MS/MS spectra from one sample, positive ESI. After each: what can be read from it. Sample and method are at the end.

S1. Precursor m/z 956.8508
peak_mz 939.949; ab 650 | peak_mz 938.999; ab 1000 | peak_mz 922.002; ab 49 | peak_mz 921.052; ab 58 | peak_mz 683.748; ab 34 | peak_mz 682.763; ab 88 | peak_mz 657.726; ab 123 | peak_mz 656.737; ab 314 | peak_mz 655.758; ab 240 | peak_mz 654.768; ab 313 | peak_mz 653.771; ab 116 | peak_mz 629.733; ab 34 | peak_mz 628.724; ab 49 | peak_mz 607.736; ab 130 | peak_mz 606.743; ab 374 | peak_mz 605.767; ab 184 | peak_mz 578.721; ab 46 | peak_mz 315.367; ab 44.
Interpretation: Best ion formula, uncertain: C61H112NO6+. The selected precursor is its M+2 isotope peak. Observed at 4301 s.

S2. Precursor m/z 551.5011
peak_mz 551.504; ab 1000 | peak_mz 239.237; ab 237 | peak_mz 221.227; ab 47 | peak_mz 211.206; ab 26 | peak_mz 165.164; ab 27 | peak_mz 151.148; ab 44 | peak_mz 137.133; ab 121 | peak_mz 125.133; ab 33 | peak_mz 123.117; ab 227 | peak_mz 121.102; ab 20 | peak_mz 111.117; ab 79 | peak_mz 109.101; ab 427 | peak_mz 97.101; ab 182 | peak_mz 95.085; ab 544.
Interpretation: The ion is C35H67O4+. (p = 1.00). Observed at 4281 s.
Assigned peaks: 95.085 = C7H11+; 97.101 = C7H13+; 109.101 = C8H13+; 111.117 = C8H15+; 123.117 = C9H15+; 125.133 = C9H17+; 137.133 = C10H17+; 151.148 = C11H19+; 165.164 = C12H21+; 211.206 = C14H27O+; 221.227 = C16H29+; 239.237 = C16H31O+; 551.504 = C35H67O4+ (precursor)

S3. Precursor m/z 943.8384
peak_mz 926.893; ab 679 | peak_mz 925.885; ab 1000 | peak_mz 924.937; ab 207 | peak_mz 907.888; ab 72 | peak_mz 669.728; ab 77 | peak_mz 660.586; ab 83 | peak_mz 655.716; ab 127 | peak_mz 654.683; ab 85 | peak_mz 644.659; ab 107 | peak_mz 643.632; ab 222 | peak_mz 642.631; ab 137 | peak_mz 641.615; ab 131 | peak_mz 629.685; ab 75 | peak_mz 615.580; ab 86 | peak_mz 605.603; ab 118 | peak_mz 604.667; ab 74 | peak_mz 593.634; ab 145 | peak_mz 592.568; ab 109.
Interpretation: Best ion formula, uncertain: C59H111N2O6+. Another ion of the same compound would help confirm this. Observed at 4279 s.

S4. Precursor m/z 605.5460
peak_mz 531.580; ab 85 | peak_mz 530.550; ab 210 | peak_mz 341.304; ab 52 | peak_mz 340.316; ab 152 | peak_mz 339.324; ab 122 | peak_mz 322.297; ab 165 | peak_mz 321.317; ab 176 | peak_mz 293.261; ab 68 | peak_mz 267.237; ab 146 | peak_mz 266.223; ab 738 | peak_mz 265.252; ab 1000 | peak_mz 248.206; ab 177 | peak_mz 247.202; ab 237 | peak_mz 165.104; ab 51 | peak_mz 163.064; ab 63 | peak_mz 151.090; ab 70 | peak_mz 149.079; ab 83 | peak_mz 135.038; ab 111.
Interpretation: The ion is C39H73O4+. A better scan would help confirm this. (p = 0.98). Observed at 4274 s.
Assigned peaks: 265.252 = C18H33O+; 321.317 = C22H41O+

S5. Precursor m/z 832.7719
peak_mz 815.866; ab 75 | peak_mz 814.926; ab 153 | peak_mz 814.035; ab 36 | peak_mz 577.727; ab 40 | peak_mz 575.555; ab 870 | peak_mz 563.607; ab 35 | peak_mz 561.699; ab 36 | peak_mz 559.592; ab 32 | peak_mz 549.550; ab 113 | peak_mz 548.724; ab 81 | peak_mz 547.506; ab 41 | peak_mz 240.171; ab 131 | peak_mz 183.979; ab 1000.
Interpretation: Best ion formula, uncertain: C53H102NO5+. A better scan would help confirm this. Observed at 4295 s.

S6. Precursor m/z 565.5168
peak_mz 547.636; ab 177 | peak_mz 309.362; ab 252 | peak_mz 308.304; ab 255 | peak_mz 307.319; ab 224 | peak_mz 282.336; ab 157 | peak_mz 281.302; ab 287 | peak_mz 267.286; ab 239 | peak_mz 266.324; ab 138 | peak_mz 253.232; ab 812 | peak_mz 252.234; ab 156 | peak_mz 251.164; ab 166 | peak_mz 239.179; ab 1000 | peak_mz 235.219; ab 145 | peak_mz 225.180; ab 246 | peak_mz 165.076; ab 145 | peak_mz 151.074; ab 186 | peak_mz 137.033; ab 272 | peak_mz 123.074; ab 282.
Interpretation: Best ion formula, uncertain: C36H69O4+. Observed at 4296 s.

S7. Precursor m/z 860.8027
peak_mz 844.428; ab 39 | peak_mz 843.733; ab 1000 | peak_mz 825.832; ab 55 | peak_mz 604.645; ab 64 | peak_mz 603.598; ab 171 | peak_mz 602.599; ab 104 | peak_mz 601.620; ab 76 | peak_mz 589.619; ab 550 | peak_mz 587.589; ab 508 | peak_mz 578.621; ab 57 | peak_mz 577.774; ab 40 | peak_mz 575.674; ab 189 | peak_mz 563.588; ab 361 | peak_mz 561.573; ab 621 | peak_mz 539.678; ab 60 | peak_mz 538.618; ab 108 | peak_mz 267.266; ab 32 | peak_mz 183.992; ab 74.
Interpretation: Best ion formula, uncertain: C55H106NO5+. A better scan would help confirm this. Observed at 4305 s.

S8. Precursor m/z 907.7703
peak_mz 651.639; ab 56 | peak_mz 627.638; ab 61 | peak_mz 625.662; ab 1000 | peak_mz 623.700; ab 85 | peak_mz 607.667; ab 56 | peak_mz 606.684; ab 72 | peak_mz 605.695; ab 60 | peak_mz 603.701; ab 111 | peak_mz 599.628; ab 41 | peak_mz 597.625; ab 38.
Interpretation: Best ion formula, uncertain: C57H104NaO6+. (p = 0.55). Observed at 4282 s.
Assigned peaks: 605.695 = C43H89+

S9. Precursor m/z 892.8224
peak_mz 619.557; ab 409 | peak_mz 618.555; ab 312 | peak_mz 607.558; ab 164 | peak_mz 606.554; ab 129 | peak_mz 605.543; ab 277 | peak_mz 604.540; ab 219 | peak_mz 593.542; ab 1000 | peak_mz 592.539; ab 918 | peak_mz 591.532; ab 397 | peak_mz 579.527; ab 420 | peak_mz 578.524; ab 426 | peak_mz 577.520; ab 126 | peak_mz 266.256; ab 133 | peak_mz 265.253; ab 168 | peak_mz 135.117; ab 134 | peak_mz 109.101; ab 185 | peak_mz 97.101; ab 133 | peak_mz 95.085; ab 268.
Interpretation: The ion is C56H108NO6+. The selected precursor is its M+2 isotope peak. Observed at 4294 s.

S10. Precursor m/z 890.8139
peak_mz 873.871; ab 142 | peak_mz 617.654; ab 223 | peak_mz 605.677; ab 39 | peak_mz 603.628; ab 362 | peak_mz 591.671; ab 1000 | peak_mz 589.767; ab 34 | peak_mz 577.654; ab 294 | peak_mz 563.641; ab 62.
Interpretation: The ion is C56H108NO6+. A better scan would help confirm this. (p = 0.96). Observed at 4287 s.

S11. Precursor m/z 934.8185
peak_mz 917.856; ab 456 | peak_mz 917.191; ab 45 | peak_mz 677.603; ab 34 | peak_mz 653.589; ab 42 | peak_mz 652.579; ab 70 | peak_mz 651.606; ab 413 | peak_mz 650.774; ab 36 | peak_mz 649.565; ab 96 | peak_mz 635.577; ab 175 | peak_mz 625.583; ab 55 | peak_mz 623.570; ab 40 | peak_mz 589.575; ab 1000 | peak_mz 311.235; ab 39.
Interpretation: Best ion formula, uncertain: C61H108NO5+. A better scan would help confirm this. Observed at 4285 s.

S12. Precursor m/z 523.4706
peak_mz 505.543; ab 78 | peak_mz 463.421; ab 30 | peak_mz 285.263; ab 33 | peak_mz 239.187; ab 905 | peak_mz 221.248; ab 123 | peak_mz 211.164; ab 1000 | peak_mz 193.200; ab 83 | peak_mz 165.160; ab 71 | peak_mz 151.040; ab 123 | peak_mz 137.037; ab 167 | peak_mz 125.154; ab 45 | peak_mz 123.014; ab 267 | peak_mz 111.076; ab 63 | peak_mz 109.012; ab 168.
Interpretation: The ion is C33H63O4+. A better scan would help confirm this. Much of the strong signal is not assigned to this ion. Observed at 4303 s.

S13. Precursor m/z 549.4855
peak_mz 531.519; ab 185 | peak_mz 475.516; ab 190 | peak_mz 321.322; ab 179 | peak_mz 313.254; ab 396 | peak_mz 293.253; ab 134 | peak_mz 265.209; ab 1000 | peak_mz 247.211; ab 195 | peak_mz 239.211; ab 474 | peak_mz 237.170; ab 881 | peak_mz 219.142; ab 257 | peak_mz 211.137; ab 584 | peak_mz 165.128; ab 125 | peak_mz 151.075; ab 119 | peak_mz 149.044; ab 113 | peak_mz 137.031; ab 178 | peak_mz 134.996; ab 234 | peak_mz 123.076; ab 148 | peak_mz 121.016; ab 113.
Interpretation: The ion is C35H65O4+. A better scan would help confirm this. Much of the strong signal is not assigned to this ion. Observed at 4302 s.

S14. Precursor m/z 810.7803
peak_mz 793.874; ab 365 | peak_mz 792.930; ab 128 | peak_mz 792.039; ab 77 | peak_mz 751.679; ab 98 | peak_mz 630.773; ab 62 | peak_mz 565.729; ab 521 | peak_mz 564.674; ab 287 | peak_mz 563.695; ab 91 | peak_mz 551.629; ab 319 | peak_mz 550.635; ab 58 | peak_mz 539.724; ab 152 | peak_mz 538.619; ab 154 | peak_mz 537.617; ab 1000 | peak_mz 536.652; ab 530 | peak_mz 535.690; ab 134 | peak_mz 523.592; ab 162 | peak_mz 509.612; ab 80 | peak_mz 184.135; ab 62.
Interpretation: Best ion formula, uncertain: C51H102NO5+. The selected precursor is its M+2 isotope peak. Observed at 4303 s.

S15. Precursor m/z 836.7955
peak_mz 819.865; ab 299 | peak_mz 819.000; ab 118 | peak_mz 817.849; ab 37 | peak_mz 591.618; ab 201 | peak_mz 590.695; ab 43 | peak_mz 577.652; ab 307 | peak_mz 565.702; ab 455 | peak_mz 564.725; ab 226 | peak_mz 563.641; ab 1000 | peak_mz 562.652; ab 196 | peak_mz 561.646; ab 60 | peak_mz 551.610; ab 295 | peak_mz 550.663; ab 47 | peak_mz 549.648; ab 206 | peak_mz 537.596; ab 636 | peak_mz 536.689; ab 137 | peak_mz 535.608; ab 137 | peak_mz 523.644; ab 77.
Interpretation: Best ion formula, uncertain: C53H104NO5+. The selected precursor is its M+2 isotope peak. Observed at 4306 s.

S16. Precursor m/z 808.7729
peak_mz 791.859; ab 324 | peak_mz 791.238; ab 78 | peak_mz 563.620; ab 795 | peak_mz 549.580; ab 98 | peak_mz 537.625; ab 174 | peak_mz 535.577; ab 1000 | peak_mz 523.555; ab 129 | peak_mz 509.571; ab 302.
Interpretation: Best ion formula, uncertain: C51H102NO5+. A better scan would help confirm this. Observed at 4298 s.

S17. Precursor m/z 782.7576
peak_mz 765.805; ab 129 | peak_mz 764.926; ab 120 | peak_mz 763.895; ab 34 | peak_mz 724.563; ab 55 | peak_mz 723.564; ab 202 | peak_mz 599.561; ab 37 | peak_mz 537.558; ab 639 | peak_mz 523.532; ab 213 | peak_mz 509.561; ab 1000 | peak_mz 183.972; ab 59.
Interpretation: The ion is C49H100NO5+. A better scan would help confirm this. Observed at 4299 s.

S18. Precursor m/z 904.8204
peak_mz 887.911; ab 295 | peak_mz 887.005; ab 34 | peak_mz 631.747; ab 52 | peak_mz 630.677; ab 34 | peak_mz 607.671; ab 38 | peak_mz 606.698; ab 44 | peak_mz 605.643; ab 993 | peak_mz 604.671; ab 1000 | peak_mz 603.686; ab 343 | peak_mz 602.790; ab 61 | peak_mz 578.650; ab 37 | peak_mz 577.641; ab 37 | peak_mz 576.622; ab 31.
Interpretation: Best ion formula, uncertain: C57H108NO6+. The selected precursor is its M+2 isotope peak. Observed at 4280 s.

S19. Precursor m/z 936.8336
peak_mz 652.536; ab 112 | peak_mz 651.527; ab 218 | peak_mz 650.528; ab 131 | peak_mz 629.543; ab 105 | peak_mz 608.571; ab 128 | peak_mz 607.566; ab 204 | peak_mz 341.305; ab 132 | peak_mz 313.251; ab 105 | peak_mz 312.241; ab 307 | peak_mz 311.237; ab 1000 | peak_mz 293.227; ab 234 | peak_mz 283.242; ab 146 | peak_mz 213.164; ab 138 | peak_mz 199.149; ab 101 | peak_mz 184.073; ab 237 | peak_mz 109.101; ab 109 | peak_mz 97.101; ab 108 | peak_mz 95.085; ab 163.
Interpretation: Best ion formula, uncertain: C61H110NO5+. Observed at 4299 s.
Assigned peaks: 95.085 = C7H11+; 97.101 = C7H13+; 109.101 = C8H13+; 184.073 = C9H12O4+•; 199.149 = C15H19+; 213.164 = C16H21+; 283.242 = C21H31+; 293.227 = C22H29+; 311.237 = C22H31O+; 341.305 = C21H41O3+; 607.566 = C39H75O4+; 650.528 = C43H70O4+•

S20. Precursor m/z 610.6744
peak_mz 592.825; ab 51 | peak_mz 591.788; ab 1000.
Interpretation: Reads as inorganic or metal-containing ion. A better scan would help confirm this. (p = 0.78). Observed at 4295 s.

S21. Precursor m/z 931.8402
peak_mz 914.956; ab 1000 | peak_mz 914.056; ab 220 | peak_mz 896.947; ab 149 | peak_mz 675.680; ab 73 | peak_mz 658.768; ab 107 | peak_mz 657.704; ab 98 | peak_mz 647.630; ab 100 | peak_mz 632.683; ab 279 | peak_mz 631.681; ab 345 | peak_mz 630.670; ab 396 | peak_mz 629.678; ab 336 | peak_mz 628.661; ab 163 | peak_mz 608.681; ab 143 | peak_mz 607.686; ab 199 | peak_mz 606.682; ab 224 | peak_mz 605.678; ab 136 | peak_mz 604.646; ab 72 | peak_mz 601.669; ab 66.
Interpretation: Best ion formula, uncertain: C58H111N2O6+. Another ion of the same compound would help confirm this. Observed at 4293 s.

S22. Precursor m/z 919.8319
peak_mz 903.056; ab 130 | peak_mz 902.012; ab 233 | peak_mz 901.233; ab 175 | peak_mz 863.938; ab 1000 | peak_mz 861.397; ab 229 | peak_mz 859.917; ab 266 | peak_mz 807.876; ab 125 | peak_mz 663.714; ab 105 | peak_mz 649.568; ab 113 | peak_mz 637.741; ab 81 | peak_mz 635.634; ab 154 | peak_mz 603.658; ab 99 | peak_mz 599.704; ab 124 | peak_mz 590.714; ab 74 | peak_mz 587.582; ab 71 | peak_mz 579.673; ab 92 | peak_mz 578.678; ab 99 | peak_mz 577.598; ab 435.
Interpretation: Best ion formula, uncertain: C57H109N2O6+. The selected precursor is its M+2 isotope peak. Observed at 4278 s.

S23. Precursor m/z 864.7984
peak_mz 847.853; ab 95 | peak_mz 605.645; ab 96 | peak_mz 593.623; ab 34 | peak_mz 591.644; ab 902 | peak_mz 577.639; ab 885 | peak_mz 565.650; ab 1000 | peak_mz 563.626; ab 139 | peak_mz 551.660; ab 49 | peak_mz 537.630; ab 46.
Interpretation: Best ion formula, uncertain: C54H106NO6+. A better scan would help confirm this. Observed at 4284 s.

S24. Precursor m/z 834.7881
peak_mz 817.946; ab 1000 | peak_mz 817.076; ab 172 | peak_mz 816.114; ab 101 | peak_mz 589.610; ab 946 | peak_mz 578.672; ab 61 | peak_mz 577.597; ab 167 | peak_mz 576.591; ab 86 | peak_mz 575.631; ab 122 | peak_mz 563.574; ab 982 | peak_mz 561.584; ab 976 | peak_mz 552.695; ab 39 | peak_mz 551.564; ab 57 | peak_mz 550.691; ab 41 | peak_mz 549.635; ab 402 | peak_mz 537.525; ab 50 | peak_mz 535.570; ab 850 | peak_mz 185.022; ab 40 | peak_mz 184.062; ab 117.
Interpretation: Best ion formula, uncertain: C53H104NO5+. Observed at 4299 s.

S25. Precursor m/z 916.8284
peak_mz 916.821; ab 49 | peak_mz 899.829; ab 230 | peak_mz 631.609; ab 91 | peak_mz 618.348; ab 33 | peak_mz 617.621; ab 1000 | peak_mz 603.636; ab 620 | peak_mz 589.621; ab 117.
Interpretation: Best ion formula, uncertain: C58H110NO6+. A better scan would help confirm this. Observed at 4291 s.

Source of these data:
Source: Homo sapiens
Acquired on: LTQ Orbitrap Velos
Material: Calu-3 2B4 cells
Time: 7 hours
Method: lipidomics, positive mode
Treatment: icMERS-CoV infection
Title: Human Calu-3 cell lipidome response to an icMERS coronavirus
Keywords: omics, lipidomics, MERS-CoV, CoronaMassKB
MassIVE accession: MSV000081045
